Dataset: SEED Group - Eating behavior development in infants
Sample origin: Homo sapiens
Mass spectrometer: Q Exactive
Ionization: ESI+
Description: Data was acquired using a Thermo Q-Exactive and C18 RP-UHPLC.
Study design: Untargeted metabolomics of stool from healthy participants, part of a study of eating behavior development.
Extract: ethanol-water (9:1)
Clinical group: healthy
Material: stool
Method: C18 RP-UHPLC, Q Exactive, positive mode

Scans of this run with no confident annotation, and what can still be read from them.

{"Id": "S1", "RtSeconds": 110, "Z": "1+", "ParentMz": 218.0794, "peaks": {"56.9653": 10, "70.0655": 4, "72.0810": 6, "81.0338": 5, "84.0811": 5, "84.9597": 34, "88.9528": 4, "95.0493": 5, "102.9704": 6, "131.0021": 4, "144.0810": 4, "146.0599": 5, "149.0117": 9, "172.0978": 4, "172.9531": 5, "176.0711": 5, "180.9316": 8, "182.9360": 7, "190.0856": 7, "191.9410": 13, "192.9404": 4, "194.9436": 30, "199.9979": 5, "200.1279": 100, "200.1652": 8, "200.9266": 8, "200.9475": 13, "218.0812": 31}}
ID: Low-mass fragments fit 84.0811 C5H10N+, 72.0810 C4H10N+.

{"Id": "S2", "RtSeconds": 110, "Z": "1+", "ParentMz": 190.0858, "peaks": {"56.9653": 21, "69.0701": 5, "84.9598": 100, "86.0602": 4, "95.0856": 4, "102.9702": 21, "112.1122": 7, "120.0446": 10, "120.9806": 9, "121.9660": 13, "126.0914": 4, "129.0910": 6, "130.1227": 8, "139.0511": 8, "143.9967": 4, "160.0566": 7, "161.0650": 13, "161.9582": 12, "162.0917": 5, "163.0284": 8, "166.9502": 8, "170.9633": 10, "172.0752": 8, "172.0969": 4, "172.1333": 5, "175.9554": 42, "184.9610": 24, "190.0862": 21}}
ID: Ion formula probably C11H12NO2+. This ion alone may not settle the call. Much of the strong signal is not assigned to this ion.

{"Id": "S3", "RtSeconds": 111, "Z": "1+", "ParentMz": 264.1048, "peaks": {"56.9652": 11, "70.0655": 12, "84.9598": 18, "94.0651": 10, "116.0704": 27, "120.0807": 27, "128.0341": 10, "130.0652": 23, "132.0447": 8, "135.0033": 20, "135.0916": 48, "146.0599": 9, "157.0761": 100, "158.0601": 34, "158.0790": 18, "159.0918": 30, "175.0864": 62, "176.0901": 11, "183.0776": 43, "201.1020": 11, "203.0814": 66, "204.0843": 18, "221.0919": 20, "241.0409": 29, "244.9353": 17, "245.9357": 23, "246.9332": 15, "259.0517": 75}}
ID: Low-mass fragments fit 130.0652 C9H8N+, 120.0807 C8H10N+, 94.0651 C6H8N+, 70.0655 C4H8N+.

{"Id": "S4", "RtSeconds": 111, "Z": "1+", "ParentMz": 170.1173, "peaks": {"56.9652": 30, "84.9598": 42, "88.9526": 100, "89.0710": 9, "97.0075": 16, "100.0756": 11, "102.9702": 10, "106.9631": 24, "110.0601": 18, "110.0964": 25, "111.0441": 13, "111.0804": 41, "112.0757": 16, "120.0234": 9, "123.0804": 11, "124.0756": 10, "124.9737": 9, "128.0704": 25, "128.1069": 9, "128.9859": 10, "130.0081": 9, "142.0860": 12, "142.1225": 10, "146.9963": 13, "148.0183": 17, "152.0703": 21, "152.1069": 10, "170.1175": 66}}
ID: Composition C9H16NO2+; not identified further.

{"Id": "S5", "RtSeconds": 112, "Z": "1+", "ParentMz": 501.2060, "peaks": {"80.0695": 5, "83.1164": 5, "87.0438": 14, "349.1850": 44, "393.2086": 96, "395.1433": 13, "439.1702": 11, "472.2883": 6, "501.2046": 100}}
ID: Ion formula probably C18H39NaO12P+. This ion alone may not settle the call.
Peaks:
- 87.0438 C4H7O2+
- 349.1850 C16H29O8+
- 393.2086 C16H34NaO9+
- 395.1433 C14H29NaO9P+
- 439.1702 C16H33NaO10P+ (C2H6O2 lost)
- 501.2046 C18H39NaO12P+ precursor

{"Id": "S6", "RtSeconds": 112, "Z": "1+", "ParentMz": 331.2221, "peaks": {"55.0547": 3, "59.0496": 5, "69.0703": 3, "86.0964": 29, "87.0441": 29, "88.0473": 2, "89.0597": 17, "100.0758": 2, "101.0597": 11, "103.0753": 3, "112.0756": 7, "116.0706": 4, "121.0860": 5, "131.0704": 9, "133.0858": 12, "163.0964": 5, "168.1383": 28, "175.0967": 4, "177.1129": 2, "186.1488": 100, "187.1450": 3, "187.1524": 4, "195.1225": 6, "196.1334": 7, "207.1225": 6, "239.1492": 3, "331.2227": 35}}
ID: C16H31N2O5+; most likely C16H30N2O5 as [M+H]+. No structure assigned. Class: Carboxylic acids and derivatives. This scan alone may not settle the call.
Peaks:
- 59.0496 C3H7O+
- 86.0964 C5H12N+
- 87.0441 C4H7O2+
- 89.0597 C4H9O2+
- 101.0597 C5H9O2+
- 112.0756 C6H10NO+
- 116.0706 C5H10NO2+
- 121.0860 C5H13O3+
- 131.0704 C6H11O3+
- 163.0964 C7H15O4+
- 168.1383 C10H18NO+
- 175.0967 C8H15O4+
- 186.1488 C10H20NO2+
- 195.1225 C8H19O5+
- 196.1334 C11H18NO2+
- 207.1225 C9H19O5+
- 331.2227 C16H31N2O5+ precursor

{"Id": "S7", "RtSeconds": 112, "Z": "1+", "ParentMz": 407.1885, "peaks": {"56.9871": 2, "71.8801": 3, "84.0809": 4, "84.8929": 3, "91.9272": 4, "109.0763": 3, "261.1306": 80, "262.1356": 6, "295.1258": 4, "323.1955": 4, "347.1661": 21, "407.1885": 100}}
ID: C16H32NaO10+; most likely C16H32O10 as [M+Na]+. No structure assigned.
Peaks:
- 261.1306 C10H22NaO6+
- 347.1661 C14H28NaO8+ (C2H4O2 lost)
- 407.1885 C16H32NaO10+ precursor
Structure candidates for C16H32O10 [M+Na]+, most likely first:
- CC1OC(OCCOCCOCCOCCOCCO)C(O)C(O)C1O (in silico), p=12%
- not listed, p=88%

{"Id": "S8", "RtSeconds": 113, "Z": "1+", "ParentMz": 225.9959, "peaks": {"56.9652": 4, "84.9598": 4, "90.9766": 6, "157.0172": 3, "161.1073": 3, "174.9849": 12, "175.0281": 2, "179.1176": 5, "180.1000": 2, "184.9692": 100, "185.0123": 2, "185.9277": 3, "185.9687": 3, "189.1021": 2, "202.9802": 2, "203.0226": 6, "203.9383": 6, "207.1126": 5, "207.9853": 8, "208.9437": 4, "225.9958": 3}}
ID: Reads as inorganic or metal-containing ion.

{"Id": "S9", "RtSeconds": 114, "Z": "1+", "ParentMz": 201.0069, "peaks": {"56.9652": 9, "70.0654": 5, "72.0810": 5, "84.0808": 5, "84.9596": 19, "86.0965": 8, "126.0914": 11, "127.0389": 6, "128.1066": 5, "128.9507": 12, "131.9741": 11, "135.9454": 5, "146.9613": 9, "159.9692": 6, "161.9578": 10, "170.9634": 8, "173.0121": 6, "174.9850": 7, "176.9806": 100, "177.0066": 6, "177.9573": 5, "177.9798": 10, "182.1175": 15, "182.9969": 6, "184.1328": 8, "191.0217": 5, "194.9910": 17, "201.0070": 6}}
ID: Reads as inorganic or metal-containing ion.

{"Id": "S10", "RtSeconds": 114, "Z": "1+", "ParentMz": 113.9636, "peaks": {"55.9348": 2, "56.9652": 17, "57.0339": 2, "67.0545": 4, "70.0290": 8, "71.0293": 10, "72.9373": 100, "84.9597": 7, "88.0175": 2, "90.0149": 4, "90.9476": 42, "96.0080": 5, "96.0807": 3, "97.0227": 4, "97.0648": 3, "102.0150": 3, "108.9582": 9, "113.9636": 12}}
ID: Reads as iron adduct ion (FeC2H4NO+).

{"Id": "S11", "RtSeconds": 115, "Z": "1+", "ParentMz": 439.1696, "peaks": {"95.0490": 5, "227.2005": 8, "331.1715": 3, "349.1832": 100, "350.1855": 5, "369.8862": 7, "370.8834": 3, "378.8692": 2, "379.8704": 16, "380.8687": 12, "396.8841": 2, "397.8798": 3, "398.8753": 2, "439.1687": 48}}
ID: Ion formula probably C16H33NaO10P+. This ion alone may not settle the call.

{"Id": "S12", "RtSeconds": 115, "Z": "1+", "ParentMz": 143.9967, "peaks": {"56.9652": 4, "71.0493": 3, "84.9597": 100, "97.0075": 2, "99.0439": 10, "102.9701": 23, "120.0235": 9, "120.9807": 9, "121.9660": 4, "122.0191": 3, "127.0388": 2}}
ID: Reads as inorganic or metal-containing ion. This scan alone may not settle the call.

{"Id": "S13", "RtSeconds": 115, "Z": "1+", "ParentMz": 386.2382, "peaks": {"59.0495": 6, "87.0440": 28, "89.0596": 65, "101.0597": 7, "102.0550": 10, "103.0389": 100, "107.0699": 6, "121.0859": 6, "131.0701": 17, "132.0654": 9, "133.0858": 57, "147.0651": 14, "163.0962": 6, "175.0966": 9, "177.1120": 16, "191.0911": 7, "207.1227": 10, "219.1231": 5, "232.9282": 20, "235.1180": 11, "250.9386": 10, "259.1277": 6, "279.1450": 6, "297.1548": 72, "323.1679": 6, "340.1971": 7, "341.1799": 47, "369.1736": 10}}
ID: Reads as magnesium adduct ion (MgC18H36NO6+).

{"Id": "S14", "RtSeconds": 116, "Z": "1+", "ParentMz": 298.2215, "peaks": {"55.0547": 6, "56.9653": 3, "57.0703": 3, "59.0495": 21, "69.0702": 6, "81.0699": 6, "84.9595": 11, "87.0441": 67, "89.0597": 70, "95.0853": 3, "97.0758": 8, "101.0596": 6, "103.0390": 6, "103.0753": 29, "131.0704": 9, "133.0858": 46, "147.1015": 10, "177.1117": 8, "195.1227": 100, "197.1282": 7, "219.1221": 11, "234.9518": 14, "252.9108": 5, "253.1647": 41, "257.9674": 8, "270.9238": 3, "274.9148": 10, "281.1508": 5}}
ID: Ion formula probably C13H32NO6+.
Peaks:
- 55.0547 C4H7+
- 59.0495 C3H7O+
- 69.0702 C5H9+
- 81.0699 C6H9+
- 87.0441 C4H7O2+
- 89.0597 C4H9O2+
- 101.0596 C5H9O2+
- 103.0390 C4H7O3+
- 103.0753 C5H11O2+
- 131.0704 C6H11O3+
- 147.1015 C7H15O3+
- 195.1227 C8H19O5+
- 253.1647 C11H25O6+ (C2H7N lost)

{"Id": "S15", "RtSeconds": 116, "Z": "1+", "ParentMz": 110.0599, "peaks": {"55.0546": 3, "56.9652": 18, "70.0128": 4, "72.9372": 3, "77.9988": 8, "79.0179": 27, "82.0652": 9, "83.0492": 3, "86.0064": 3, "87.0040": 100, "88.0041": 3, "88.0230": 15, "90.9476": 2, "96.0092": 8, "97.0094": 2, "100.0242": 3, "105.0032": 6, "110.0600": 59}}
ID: Composition C6H8NO+; not identified further. May be an in-source fragment. Much of the strong signal is not assigned to this ion.

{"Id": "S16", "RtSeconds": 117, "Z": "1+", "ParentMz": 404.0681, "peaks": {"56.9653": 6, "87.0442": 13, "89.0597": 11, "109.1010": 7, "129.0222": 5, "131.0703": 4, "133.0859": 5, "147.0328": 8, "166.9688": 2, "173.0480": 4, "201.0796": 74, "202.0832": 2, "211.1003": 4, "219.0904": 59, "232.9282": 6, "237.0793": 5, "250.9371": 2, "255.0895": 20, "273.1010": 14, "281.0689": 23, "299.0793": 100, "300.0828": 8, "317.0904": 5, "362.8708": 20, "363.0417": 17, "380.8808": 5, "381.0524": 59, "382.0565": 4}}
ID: Low-mass fragments fit 109.1010 C8H13+, 89.0597 C4H9O2+, 87.0442 C4H7O2+.

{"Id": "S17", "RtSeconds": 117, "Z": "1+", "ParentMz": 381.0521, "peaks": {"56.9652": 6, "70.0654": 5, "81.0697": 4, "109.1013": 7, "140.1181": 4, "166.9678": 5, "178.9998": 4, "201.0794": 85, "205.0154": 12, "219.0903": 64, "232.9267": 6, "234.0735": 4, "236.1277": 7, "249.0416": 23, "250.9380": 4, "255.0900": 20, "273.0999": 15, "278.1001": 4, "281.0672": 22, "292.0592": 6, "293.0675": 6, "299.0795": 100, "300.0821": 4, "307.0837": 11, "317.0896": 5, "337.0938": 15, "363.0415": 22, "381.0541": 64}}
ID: Mass differences fit H2O to 363.0415. Low-mass fragments fit 109.1013 C8H13+, 70.0654 C4H8N+.

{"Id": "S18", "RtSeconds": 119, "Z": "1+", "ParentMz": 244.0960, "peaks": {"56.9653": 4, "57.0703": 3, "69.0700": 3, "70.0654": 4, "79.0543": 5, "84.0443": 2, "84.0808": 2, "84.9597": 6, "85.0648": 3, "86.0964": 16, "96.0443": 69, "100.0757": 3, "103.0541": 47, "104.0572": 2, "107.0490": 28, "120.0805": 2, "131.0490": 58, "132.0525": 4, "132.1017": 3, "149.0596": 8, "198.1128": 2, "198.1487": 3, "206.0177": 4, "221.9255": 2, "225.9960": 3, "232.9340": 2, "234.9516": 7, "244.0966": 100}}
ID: Ion formula probably C14H14NO3+.
Peaks:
- 57.0703 C4H9+
- 70.0654 C4H8N+
- 79.0543 C6H7+
- 85.0648 C5H9O+
- 96.0443 C5H6NO+
- 103.0541 C8H7+
- 107.0490 C7H7O+
- 131.0490 C9H7O+
- 149.0596 C9H9O2+ (C5H5NO lost)
- 244.0966 C14H14NO3+ precursor
Structure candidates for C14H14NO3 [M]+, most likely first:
- 2-(3-hydroxypyridin-1-ium-1-yl)-3-phenylpropanoate, O=C(O)C(Cc1ccccc1)[n+]1cccc(O)c1, p=30%
- not listed, p=70%

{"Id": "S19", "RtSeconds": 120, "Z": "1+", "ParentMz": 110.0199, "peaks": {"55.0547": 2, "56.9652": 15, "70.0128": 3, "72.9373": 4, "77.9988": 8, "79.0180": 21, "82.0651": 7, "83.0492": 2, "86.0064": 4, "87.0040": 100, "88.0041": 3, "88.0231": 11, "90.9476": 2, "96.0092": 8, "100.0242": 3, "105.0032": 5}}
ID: Reads as magnesium adduct ion (MgC2H4N3O+). This scan alone may not settle the call.
